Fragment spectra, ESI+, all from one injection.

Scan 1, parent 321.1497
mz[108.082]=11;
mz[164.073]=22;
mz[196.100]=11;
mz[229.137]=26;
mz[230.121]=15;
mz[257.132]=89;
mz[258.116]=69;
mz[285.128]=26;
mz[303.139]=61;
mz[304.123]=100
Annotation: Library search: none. No formula scored well. Precursor loses NH3 to 304.123, H2O to 303.139, 2 H2O to 285.128. It comes off at 273 s.

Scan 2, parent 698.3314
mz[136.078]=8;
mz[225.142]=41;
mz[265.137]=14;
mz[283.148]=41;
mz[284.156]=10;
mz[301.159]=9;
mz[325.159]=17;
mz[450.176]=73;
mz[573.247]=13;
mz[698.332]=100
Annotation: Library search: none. Candidate ion formulas, none certain: C33H52N3O11S+ (89% of fragment height). It comes off at 291 s.

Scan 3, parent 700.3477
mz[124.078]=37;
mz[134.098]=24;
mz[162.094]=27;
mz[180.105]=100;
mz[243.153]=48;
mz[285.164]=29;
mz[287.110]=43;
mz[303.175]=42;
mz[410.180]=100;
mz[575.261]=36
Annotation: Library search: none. No formula scored well. It comes off at 324 s.

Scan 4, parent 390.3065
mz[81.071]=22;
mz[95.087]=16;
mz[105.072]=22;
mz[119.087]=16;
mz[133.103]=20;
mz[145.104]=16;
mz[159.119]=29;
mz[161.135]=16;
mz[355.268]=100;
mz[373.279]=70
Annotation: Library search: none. No formula scored well. Precursor loses NH3 to 373.279, H2O + NH3 to 355.268. It comes off at 343 s.

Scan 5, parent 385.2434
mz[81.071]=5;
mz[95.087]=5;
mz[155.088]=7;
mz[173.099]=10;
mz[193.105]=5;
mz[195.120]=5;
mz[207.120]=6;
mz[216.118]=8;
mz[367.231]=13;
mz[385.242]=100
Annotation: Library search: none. No formula scored well. Precursor loses H2O to 367.231. It comes off at 350 s.

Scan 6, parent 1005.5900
mz[126.024]=81;
mz[209.136]=25;
mz[227.147]=19;
mz[319.247]=25 = C17H35O5+;
mz[337.257]=63 = C17H37O6+;
mz[462.274]=100;
mz[480.285]=54;
mz[498.296]=87;
mz[516.307]=44;
mz[533.334]=44
Annotation: Likely the lipid LPC 16:2 (C24H46NO7P, [2M+Na]+). This ion alone may not settle the call. Confidence 0.70. It comes off at 410 s.

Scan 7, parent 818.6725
mz[57.070]=13 = C4H9+;
mz[60.045]=63 = C2H6NO+;
mz[81.070]=13 = C6H9+;
mz[83.085]=12 = C6H11+;
mz[86.060]=18 = C4H8NO+;
mz[264.269]=34 = C18H34N+;
mz[282.280]=49 = C18H36NO+;
mz[620.592]=18;
mz[638.610]=100;
mz[656.612]=48 = C44H80O3+•
Annotation: The ion is C46H92NO10+. Class: Sphingolipids. Confidence 1.00. It comes off at 589 s.

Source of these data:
Source: Mus musculus
Instrument: Q Exactive
Data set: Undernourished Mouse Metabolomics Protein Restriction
